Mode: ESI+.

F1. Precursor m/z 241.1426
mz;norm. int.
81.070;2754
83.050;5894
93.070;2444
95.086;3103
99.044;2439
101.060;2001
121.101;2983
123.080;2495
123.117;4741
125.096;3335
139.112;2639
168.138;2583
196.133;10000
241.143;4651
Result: Best ion formula, uncertain: C13H21O4+. Observed at 3.2 min.
Possible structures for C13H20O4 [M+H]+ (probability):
0.04 bis(prop-2-enyl) heptanedioate, C=CCOC(=O)CCCCCC(=O)OCC=C
0.03 C#CCOC(=O)CCCCCCCCC(=O)O (in silico)
0.03 9-acetyloxynona-2,7-dienyl acetate, CC(=O)OCC=CCCCC=CCOC(C)=O
0.90 not listed
Peak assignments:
m/z 81.070 C6H9+
m/z 83.050 C5H7O+
m/z 93.070 C7H9+
m/z 95.086 C7H11+
m/z 99.044 C5H7O2+
m/z 101.060 C5H9O2+
m/z 121.101 C9H13+
m/z 123.080 C8H11O+
m/z 123.117 C9H15+
m/z 125.096 C8H13O+
m/z 139.112 C9H15O+
m/z 241.143 precursor

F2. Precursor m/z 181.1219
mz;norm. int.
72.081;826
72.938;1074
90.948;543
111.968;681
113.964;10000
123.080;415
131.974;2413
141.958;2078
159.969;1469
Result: Best ion formula, uncertain: C11H17O2+. Another ion of the same compound would help confirm this. Much of the strong signal is not assigned to this ion. Observed at 3.3 min.

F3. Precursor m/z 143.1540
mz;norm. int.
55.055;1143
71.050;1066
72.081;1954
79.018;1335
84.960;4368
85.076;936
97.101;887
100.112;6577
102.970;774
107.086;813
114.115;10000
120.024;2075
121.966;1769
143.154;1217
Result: Ion C8H19N2+, likely [M+H]+ of C8H18N2; structure open. Observed at 3.3 min.
Peak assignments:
m/z 55.055 C4H7+ loss of C4H12N2
m/z 72.081 C4H10N+ loss of C4H9N
m/z 85.076 C4H9N2+ loss of C4H10
m/z 97.101 C7H13+ loss of CH6N2
m/z 100.112 C6H14N+ loss of C2H5N
m/z 143.154 precursor

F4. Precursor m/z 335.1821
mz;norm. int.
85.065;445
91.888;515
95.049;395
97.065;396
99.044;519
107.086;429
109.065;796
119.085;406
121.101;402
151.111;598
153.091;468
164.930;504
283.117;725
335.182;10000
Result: Tentatively Arteether, CCOC1OC2OC3(C)CCC4C(C)CCC(C1C)C24OO3 (C17H28O5, [M+Na]+). Observed at 3.3 min.
Possible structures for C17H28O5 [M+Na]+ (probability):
0.58 Arteether, CCOC1OC2OC3(C)CCC4C(C)CCC(C1C)C24OO3
0.42 not listed
Peak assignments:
m/z 85.065 C5H9O+
m/z 95.049 C6H7O+
m/z 97.065 C6H9O+
m/z 99.044 C5H7O2+
m/z 107.086 C8H11+
m/z 109.065 C7H9O+
m/z 119.085 C9H11+
m/z 121.101 C9H13+
m/z 151.111 C10H15O+
m/z 153.091 C9H13O2+
m/z 335.182 precursor

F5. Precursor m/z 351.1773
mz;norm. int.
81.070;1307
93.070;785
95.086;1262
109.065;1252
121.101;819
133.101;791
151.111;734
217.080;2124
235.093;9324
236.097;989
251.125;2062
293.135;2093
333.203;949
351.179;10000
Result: Best ion formula, uncertain: C17H28NaO6+. Observed at 3.3 min.
Possible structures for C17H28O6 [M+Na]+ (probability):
0.04 CC1CCC2C(C)C(OCCO)OC3OC4(C)CCC1C32OO4
0.04 CCOC1OC2OC3(C)CCC4C(C)CCC(C1(C)O)C24OO3
0.04 Cyclohexane-1,2-dicarboxylic mono carboxyisooctyl ester, CC(CCCOC(=O)C1CCCCC1C(=O)O)CCCC(=O)O
0.88 not listed
Peak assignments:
m/z 81.070 C6H9+
m/z 93.070 C7H9+
m/z 95.086 C7H11+
m/z 109.065 C7H9O+
m/z 121.101 C9H13+
m/z 133.101 C10H13+
m/z 151.111 C10H15O+
m/z 235.093 C11H16NaO4+
m/z 251.125 C12H20NaO4+
m/z 351.179 precursor

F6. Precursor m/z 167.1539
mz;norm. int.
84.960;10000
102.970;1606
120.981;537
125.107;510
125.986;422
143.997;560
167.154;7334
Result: Best ion formula, uncertain: C10H19N2+. The call may need more than this one scan. Much of the strong signal is not assigned to this ion. Observed at 3.3 min.

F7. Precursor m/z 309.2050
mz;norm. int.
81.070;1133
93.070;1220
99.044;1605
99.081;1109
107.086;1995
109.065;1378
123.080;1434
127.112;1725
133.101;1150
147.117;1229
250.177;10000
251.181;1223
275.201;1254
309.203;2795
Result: Ion formula C18H29O4+; adduct and structure open. Observed at 3.3 min.
Peak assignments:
m/z 81.070 C6H9+
m/z 93.070 C7H9+
m/z 99.044 C5H7O2+
m/z 99.081 C6H11O+
m/z 107.086 C8H11+
m/z 109.065 C7H9O+
m/z 123.080 C8H11O+
m/z 127.112 C8H15O+
m/z 133.101 C10H13+
m/z 147.117 C11H15+
m/z 309.203 precursor

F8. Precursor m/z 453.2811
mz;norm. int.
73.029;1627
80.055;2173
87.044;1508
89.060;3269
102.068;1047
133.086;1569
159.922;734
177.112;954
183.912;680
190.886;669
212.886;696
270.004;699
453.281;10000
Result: Low-mass fragments fit 133.086 C6H13O3+, 89.060 C4H9O2+, 87.044 C4H7O2+, 73.029 C3H5O2+. Often a marker: 133.086 (polyethylene glycol unit), 89.060 (polyethylene glycol unit); isomers are possible. Observed at 3.3 min.

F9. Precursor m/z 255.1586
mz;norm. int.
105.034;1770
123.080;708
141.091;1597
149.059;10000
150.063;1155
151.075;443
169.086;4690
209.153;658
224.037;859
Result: Ion C14H23O4+, likely [M+H]+ of C14H22O4; structure open. Much of the strong signal is not assigned to this ion. Observed at 3.3 min.

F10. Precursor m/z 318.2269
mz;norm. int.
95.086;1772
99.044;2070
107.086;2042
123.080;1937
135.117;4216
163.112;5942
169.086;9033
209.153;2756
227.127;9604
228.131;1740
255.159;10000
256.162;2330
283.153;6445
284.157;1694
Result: Ion C16H32NO5+, likely [M+NH4]+ of C16H28O5; structure open. Observed at 3.3 min.
Peak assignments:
m/z 95.086 C7H11+
m/z 99.044 C5H7O2+
m/z 107.086 C8H11+
m/z 123.080 C8H11O+
m/z 135.117 C10H15+
m/z 163.112 C11H15O+
m/z 169.086 C9H13O3+
m/z 209.153 C13H21O2+
m/z 255.159 C14H23O4+ loss of C2H9NO

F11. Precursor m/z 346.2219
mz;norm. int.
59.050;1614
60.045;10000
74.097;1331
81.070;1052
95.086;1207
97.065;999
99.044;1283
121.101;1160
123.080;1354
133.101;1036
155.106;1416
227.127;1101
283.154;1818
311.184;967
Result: Best ion formula, uncertain: C17H32NO6+. Observed at 3.3 min.
Peak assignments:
m/z 59.050 C3H7O+
m/z 60.045 C2H6NO+
m/z 74.097 C4H12N+
m/z 81.070 C6H9+
m/z 95.086 C7H11+
m/z 97.065 C6H9O+
m/z 99.044 C5H7O2+
m/z 121.101 C9H13+
m/z 123.080 C8H11O+
m/z 133.101 C10H13+
m/z 155.106 C9H15O2+
m/z 227.127 C12H19O4+
m/z 283.154 C15H23O5+ loss of C2H9NO
m/z 311.184 C17H27O5+ loss of H2O + NH3

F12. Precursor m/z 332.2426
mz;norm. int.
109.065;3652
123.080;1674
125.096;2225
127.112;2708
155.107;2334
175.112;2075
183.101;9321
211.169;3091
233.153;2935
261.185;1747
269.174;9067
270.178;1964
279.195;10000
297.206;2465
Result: Ion C17H34NO5+, likely [M+NH4]+ of C17H30O5; structure open. Observed at 3.4 min.
Peak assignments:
m/z 109.065 C7H9O+
m/z 123.080 C8H11O+
m/z 125.096 C8H13O+
m/z 127.112 C8H15O+
m/z 155.107 C9H15O2+
m/z 175.112 C12H15O+
m/z 211.169 C13H23O2+
m/z 233.153 C15H21O2+ loss of C2H13NO3
m/z 261.185 C17H25O2+ loss of H9NO3
m/z 269.174 C15H25O4+ loss of C2H9NO
m/z 279.195 C17H27O3+ loss of 2 H2O + NH3
m/z 297.206 C17H29O4+ loss of H2O + NH3

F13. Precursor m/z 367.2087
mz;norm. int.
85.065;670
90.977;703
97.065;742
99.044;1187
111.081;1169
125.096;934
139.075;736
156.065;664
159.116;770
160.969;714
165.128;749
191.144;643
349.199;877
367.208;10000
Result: Best ion formula, uncertain: C18H32NaO6+. This scan alone may not settle the call. Observed at 3.4 min.
Peak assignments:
m/z 85.065 C5H9O+
m/z 97.065 C6H9O+
m/z 99.044 C5H7O2+
m/z 111.081 C7H11O+
m/z 125.096 C8H13O+
m/z 139.075 C8H11O2+
m/z 159.116 C12H15+
m/z 165.128 C11H17O+
m/z 191.144 C13H19O+
m/z 349.199 C18H30NaO5+ loss of H2O
m/z 367.208 precursor

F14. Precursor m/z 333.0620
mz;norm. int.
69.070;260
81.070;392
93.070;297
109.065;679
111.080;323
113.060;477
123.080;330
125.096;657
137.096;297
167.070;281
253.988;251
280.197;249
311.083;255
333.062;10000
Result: Likely Sulfadimethoxine, COc1cc(NS(=O)(=O)c2ccc(N)cc2)nc(OC)n1 (C12H14N4O4S, [M+Na]+). Class: Benzene and substituted derivatives. Another ion of the same compound would help confirm this. Observed at 3.4 min.
Peak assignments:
m/z 69.070 C5H9+
m/z 81.070 C6H9+
m/z 93.070 C7H9+
m/z 109.065 C7H9O+
m/z 111.080 C7H11O+
m/z 113.060 C6H9O2+
m/z 123.080 C8H11O+
m/z 125.096 C8H13O+
m/z 137.096 C9H13O+
m/z 167.070 C9H11O3+
m/z 333.062 precursor

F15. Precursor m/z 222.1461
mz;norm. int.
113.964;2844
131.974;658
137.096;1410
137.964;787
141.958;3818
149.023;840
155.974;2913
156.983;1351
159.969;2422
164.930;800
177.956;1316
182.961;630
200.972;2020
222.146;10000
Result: Ion formula C11H21NNaO2+; adduct and structure open. Another ion of the same compound would help confirm this. Much of the strong signal is not assigned to this ion. Observed at 3.4 min.

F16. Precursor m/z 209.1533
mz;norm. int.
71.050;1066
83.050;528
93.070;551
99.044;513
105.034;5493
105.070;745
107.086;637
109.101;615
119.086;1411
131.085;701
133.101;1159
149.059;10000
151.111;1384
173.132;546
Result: Ion C13H21O2+, likely [M+H]+ of C13H20O2; structure open. Observed at 3.4 min.
Possible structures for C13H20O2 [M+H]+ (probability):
0.13 CC(=O)C=CC12OC1(C)CCCC2(C)C
0.06 CC1=CC(=O)CC(C)(C)C1C=CC(C)O
0.81 not listed
Peak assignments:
m/z 71.050 C4H7O+
m/z 83.050 C5H7O+
m/z 93.070 C7H9+
m/z 99.044 C5H7O2+
m/z 105.034 C7H5O+
m/z 105.070 C8H9+
m/z 107.086 C8H11+
m/z 109.101 C8H13+
m/z 119.086 C9H11+ loss of C4H10O2
m/z 131.085 C10H11+ loss of C3H10O2
m/z 133.101 C10H13+ loss of C3H8O2
m/z 151.111 C10H15O+ loss of C3H6O
m/z 173.132 C13H17+ loss of 2 H2O

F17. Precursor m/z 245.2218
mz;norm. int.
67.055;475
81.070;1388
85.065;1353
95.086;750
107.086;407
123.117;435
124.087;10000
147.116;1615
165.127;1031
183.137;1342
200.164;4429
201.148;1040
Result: Neutral losses: C2H7N to 200.164. Low-mass fragments fit 85.065 C5H9O+. Observed at 3.5 min.

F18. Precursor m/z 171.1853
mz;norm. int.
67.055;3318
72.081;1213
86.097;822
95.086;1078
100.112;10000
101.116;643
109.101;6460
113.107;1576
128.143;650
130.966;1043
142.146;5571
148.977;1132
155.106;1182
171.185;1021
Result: Ion C10H23N2+, likely [M+H]+ of C10H22N2; structure open. Observed at 3.5 min.
Possible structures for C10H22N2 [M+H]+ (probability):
0.17 N,N,N',N'-tetraethylethene-1,2-diamine, CCN(C=CN(CC)CC)CC
0.83 not listed
Peak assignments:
m/z 67.055 C5H7+
m/z 72.081 C4H10N+ loss of C6H13N
m/z 86.097 C5H12N+ loss of C5H11N
m/z 100.112 C6H14N+ loss of C4H9N
m/z 113.107 C6H13N2+ loss of C4H10
m/z 128.143 C8H18N+ loss of C2H5N
m/z 171.185 precursor

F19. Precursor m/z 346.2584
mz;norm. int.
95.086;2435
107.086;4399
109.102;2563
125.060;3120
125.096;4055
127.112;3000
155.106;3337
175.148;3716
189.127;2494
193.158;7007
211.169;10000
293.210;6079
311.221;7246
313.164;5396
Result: Ion C18H36NO5+, likely [M+NH4]+ of C18H32O5; structure open. Observed at 3.5 min.
Peak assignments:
m/z 95.086 C7H11+
m/z 107.086 C8H11+
m/z 109.102 C8H13+
m/z 125.060 C7H9O2+
m/z 125.096 C8H13O+
m/z 127.112 C8H15O+
m/z 155.106 C9H15O2+
m/z 175.148 C13H19+
m/z 189.127 C13H17O+
m/z 211.169 C13H23O2+
m/z 311.221 C18H31O4+ loss of H2O + NH3

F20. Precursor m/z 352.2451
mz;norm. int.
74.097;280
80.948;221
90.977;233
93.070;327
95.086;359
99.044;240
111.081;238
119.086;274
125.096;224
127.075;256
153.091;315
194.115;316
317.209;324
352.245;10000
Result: Best ion formula, uncertain: C18H35NNaO4+. Another ion of the same compound would help confirm this. Observed at 3.5 min.
Peak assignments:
m/z 74.097 C4H12N+
m/z 93.070 C7H9+
m/z 95.086 C7H11+
m/z 99.044 C5H7O2+
m/z 111.081 C7H11O+
m/z 119.086 C9H11+
m/z 125.096 C8H13O+
m/z 127.075 C7H11O2+
m/z 153.091 C9H13O2+
m/z 194.115 C9H17NNaO2+
m/z 352.245 precursor

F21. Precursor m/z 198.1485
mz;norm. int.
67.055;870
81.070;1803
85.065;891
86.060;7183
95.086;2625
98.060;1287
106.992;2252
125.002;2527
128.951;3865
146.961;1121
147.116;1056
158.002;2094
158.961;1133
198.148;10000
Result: Ion formula C11H20NO2+; adduct and structure open. This scan alone may not settle the call. Observed at 3.5 min.
Peak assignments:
m/z 67.055 C5H7+
m/z 81.070 C6H9+
m/z 85.065 C5H9O+
m/z 86.060 C4H8NO+
m/z 95.086 C7H11+
m/z 98.060 C5H8NO+
m/z 198.148 precursor

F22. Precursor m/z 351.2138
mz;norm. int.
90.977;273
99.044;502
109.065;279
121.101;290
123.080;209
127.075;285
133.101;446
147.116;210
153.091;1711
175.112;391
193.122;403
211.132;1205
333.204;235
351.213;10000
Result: Best ion formula, uncertain: C18H32NaO5+. Observed at 3.6 min.
Peak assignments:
m/z 99.044 C5H7O2+
m/z 109.065 C7H9O+
m/z 121.101 C9H13+
m/z 123.080 C8H11O+
m/z 127.075 C7H11O2+
m/z 133.101 C10H13+
m/z 147.116 C11H15+
m/z 153.091 C9H13O2+
m/z 175.112 C12H15O+
m/z 193.122 C12H17O2+
m/z 211.132 C12H19O3+
m/z 333.204 C18H30NaO4+ loss of H2O
m/z 351.213 precursor

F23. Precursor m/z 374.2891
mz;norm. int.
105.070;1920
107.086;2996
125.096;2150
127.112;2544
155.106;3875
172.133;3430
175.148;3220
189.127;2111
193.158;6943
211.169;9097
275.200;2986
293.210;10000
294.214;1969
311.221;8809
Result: Best ion formula, uncertain: C20H40NO5+. This scan alone may not settle the call. Observed at 3.6 min.
Peak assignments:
m/z 105.070 C8H9+
m/z 107.086 C8H11+
m/z 125.096 C8H13O+
m/z 127.112 C8H15O+
m/z 155.106 C9H15O2+
m/z 172.133 C9H18NO2+
m/z 175.148 C13H19+
m/z 189.127 C13H17O+
m/z 193.158 C13H21O+
m/z 211.169 C13H23O2+
m/z 275.200 C18H27O2+ loss of C2H13NO3
m/z 293.210 C18H29O3+ loss of C2H11NO2
m/z 311.221 C18H31O4+ loss of C2H9NO

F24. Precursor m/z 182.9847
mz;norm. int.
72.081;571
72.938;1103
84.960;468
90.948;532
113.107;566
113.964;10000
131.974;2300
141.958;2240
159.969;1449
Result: Likely inorganic or metal-containing ion. Observed at 3.6 min.

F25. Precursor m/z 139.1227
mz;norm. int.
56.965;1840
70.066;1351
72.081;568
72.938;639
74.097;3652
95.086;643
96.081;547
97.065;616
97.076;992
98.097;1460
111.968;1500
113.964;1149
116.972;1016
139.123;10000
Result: Ion formula C8H15N2+; adduct and structure open. This scan alone may not settle the call. Observed at 3.6 min.
Peak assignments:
m/z 70.066 C4H8N+ loss of C4H7N
m/z 72.081 C4H10N+ loss of C4H5N
m/z 74.097 C4H12N+ loss of C4H3N
m/z 95.086 C7H11+ loss of CH4N2
m/z 96.081 C6H10N+ loss of C2H5N
m/z 97.076 C5H9N2+ loss of C3H6
m/z 98.097 C6H12N+ loss of C2H3N
m/z 139.123 precursor

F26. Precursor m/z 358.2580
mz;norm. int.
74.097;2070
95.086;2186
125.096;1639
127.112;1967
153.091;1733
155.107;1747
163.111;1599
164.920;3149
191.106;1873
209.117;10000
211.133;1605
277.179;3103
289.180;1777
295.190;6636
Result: Best ion formula, uncertain: C19H36NO5+. Observed at 3.6 min.
Peak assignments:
m/z 74.097 C4H12N+
m/z 95.086 C7H11+
m/z 125.096 C8H13O+
m/z 127.112 C8H15O+
m/z 153.091 C9H13O2+
m/z 155.107 C9H15O2+
m/z 163.111 C11H15O+
m/z 191.106 C12H15O2+
m/z 211.133 C12H19O3+
m/z 277.179 C17H25O3+ loss of C2H11NO2
m/z 295.190 C17H27O4+ loss of C2H9NO

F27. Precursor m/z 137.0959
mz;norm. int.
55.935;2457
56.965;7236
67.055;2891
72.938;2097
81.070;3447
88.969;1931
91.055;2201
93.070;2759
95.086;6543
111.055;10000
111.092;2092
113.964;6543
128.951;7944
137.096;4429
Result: Ion C9H13O+, likely [M+H]+ of C9H12O; structure open. Much of the strong signal is not assigned to this ion. Observed at 3.6 min.

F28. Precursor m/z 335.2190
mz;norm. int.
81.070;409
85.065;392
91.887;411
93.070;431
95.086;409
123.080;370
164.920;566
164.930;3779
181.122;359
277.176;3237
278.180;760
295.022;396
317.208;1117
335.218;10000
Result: Ion C18H32NaO4+, likely [M+Na]+ of C18H32O4; structure open. Observed at 3.6 min.
Peak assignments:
m/z 81.070 C6H9+
m/z 85.065 C5H9O+
m/z 93.070 C7H9+
m/z 95.086 C7H11+
m/z 123.080 C8H11O+
m/z 181.122 C11H17O2+
m/z 277.176 C15H26NaO3+ loss of C3H6O
m/z 317.208 C18H30NaO3+ loss of H2O
m/z 335.218 precursor

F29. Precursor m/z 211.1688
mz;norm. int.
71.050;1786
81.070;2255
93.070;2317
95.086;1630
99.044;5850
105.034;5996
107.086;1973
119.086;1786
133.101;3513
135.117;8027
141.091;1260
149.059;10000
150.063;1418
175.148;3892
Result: Ion C13H23O2+, likely [M+H]+ of C13H22O2; structure open. Observed at 3.7 min.
Peak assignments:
m/z 71.050 C4H7O+
m/z 81.070 C6H9+
m/z 93.070 C7H9+
m/z 95.086 C7H11+
m/z 99.044 C5H7O2+
m/z 107.086 C8H11+
m/z 133.101 C10H13+ loss of C3H10O2
m/z 135.117 C10H15+ loss of C3H8O2
m/z 141.091 C8H13O2+ loss of C5H10
m/z 175.148 C13H19+ loss of 2 H2O

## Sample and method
Species: Homo sapiens
Instrument: Q Exactive
Study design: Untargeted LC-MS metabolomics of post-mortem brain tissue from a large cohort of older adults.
Material: brain tissue
Dataset: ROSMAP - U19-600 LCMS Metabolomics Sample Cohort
